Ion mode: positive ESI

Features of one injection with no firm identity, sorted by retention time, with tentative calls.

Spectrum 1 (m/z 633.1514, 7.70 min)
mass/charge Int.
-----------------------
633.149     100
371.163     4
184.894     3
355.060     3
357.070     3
Reads as siloxane background ion. A better scan would help confirm this.

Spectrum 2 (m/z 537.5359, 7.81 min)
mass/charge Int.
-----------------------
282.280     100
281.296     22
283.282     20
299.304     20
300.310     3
[M+H]+ of C34H68N2O2; a weak lead is N-[2-(hexadecanoylamino)ethyl]hexadecanamide, CCCCCCCCCCCCCCCC(=O)NCCNC(=O)CCCCCCCCCCCCCCC or something close to it. Likely class: Fatty Acyls. A better scan would help confirm this.
Peaks:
  281.296 C18H37N2+
  282.280 C18H36NO+
Ranked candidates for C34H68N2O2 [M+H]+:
  67% N-[2-(hexadecanoylamino)ethyl]hexadecanamide, CCCCCCCCCCCCCCCC(=O)NCCNC(=O)CCCCCCCCCCCCCCC
  33% not listed

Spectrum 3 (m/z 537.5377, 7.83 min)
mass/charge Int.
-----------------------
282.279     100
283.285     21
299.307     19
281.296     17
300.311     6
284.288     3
[M+H]+ of C34H68N2O2; a weak lead is N-[2-(hexadecanoylamino)ethyl]hexadecanamide, CCCCCCCCCCCCCCCC(=O)NCCNC(=O)CCCCCCCCCCCCCCC or something close to it.
Peaks:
  281.296 C18H37N2+
  282.279 C18H36NO+
  299.307 C18H39N2O+
Ranked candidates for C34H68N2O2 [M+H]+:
  68% N-[2-(hexadecanoylamino)ethyl]hexadecanamide, CCCCCCCCCCCCCCCC(=O)NCCNC(=O)CCCCCCCCCCCCCCC
  32% not listed

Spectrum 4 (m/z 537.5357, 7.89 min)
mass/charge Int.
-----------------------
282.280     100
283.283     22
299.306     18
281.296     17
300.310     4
[M+H]+ of C34H68N2O2; a weak lead is N-[2-(hexadecanoylamino)ethyl]hexadecanamide, CCCCCCCCCCCCCCCC(=O)NCCNC(=O)CCCCCCCCCCCCCCC or something close to it. Likely class: Fatty Acyls.
Peaks:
  281.296 C18H37N2+
  282.280 C18H36NO+
  299.306 C18H39N2O+
Ranked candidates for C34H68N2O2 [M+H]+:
  68% N-[2-(hexadecanoylamino)ethyl]hexadecanamide, CCCCCCCCCCCCCCCC(=O)NCCNC(=O)CCCCCCCCCCCCCCC
  32% not listed

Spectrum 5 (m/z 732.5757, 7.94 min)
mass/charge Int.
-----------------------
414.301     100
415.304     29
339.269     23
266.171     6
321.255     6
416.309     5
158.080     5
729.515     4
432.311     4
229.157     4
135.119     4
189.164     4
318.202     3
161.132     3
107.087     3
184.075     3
Ion C44H78NO7+, likely [M+H]+ of C44H77NO7; structure open.
Peaks:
  158.080 C7H12NO3+
  414.301 C26H40NO3+
Ranked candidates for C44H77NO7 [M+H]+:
  16% CCCCCCC(O)CCCCCCCCCCC(=O)OC1CCC2(C)C(CCC3C2CC(O)C2(C)C(C(C)CCC(=O)NCC(=O)O)CCC32)C1 (in silico)
  84% not listed

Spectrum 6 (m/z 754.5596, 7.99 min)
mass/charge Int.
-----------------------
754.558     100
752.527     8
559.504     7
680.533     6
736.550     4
Ion formula probably C44H77NNaO7+. This ion alone may not settle the call.

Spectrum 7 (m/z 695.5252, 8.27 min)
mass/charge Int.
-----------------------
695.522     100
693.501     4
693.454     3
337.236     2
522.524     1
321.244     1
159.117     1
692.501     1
Ion formula probably C42H72NaO6+. A better scan would help confirm this.

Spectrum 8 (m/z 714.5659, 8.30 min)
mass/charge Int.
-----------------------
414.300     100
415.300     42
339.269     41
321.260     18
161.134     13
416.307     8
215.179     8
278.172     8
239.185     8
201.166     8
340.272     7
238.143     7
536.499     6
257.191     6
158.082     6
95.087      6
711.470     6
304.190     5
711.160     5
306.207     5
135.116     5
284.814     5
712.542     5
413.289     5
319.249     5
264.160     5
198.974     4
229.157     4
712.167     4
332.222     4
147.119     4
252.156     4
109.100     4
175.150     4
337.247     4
Ion C44H76NO6+, likely [M+H]+ of C44H75NO6; structure open. A better scan would help confirm this.
Peaks:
  135.116 C10H15+
  158.082 C7H12NO3+
  215.179 C16H23+
  238.143 C13H20NO3+
  257.191 C18H25O+
  264.160 C15H22NO3+
  304.190 C18H26NO3+
  306.207 C18H28NO3+
  319.249 C17H35O5+
  332.222 C20H30NO3+
  339.269 C24H35O+
  413.289 C23H41O6+
  414.300 C26H40NO3+
Ranked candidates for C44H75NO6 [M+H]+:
  11% CCCCCCC(O)CC=CCCCCCCCC(=O)OC1CCC2(C)C(CCC3C2CCC2(C)C(C(C)CCC(=O)NCC(=O)O)CCC32)C1 (in silico)
  4% CCCCCCC(O)CC=CCCCCCCCC(=O)OC1CC2C(CCC3CCCCC32C)C2CCC(C(C)CCC(=O)NCC(=O)O)C12C (in silico)
  85% not listed

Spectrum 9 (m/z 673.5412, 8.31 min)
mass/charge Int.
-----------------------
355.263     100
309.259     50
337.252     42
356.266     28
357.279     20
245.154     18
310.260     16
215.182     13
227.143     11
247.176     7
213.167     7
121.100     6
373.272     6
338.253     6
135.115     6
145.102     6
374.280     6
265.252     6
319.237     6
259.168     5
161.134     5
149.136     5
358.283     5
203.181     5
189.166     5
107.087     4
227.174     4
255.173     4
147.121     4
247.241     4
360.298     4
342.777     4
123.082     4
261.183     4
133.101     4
Ion C42H73O6+, likely [M+H]+ of C42H72O6; structure open.

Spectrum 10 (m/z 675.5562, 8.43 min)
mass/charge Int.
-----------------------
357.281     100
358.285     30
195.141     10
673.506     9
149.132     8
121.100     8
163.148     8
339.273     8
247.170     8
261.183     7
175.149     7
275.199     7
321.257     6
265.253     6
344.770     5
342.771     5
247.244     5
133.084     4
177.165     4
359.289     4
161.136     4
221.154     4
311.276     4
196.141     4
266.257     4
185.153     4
Ion formula probably C42H75O6+. A better scan would help confirm this.

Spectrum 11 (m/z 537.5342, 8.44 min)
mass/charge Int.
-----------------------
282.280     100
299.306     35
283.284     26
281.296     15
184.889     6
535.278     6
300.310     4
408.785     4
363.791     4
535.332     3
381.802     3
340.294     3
Ion formula probably C34H69N2O2+. A better scan would help confirm this.
Peaks:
  281.296 C18H37N2+
  282.280 C18H36NO+
  299.306 C18H39N2O+
Ranked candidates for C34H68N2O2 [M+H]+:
  38% N-[2-(hexadecanoylamino)ethyl]hexadecanamide, CCCCCCCCCCCCCCCC(=O)NCCNC(=O)CCCCCCCCCCCCCCC
  62% not listed

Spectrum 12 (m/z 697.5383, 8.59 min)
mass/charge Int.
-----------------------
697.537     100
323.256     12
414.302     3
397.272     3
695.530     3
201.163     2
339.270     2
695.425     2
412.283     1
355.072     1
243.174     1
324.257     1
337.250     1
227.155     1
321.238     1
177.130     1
Ion C42H74NaO6+, likely [M+Na]+ of C42H74O6; structure open. Likely class: Steroids and steroid derivatives. A better scan would help confirm this.
Peaks:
  243.174 C17H23O+
  323.256 C18H36NaO3+
  337.250 C22H34NaO+
  397.272 C24H38NaO3+
  412.283 C23H40O6+•
Ranked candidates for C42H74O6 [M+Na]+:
  10% CCCCCCC(O)CCCCCCCCCCC(=O)OC1CCC2(C)C(CCC3C2CC(O)C2(C)C(C(C)CCC(=O)O)CCC32)C1 (in silico)
  3% CCCCCCC(O)CCCCCCCCCCC(=O)OC1CCC2(C)C(C1)CC(O)C1C2CCC2(C)C(C(C)CCC(=O)O)CCC12 (in silico)
  87% not listed

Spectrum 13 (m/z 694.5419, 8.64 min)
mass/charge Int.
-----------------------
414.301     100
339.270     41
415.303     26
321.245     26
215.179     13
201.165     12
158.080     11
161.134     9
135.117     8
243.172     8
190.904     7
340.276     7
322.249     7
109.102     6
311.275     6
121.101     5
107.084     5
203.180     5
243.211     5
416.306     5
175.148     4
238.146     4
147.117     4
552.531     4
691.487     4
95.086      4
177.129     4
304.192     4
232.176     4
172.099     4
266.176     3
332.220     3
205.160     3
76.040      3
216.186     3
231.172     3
[M+H-H2O]+ of C44H73NO6; a weak lead is CCCCCC=CCC=CCCCCCCCC(=O)OC1CCC2(C)C(CCC3C2CC(O)C2(C)C(C(C)CCC(=O)NCC(=O)O)CCC32)C1 or something close to it.
Peaks:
  109.102 C8H13+
  121.101 C9H13+
  135.117 C10H15+
  147.117 C11H15+
  175.148 C13H19+
  201.165 C15H21+
  203.180 C15H23+
  215.179 C16H23+
  243.211 C18H27+
  321.245 C23H31N+•
  414.301 C26H40NO3+
Ranked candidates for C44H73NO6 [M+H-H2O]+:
  55% CCCCCC=CCC=CCCCCCCCC(=O)OC1CCC2(C)C(CCC3C2CC(O)C2(C)C(C(C)CCC(=O)NCC(=O)O)CCC32)C1
  45% not listed

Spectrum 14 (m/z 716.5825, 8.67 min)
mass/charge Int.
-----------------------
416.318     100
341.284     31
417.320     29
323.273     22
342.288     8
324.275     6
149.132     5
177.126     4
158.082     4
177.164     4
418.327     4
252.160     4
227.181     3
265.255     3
Composition C44H78NO6+; not identified further.

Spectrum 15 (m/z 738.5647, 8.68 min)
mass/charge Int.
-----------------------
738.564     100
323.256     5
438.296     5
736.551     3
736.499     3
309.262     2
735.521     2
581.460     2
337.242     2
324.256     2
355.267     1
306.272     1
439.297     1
Ion formula probably C44H77NNaO6+. This ion alone may not settle the call.

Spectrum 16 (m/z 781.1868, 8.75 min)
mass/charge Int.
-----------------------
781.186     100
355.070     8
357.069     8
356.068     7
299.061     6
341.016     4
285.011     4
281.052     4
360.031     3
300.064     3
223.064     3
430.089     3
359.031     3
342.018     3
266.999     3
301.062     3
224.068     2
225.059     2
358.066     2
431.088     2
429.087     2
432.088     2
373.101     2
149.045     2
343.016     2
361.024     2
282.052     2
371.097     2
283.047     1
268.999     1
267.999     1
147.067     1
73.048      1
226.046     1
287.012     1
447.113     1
Small ions: 149.045 C5H9O5+, 147.067 C7H7N4+.
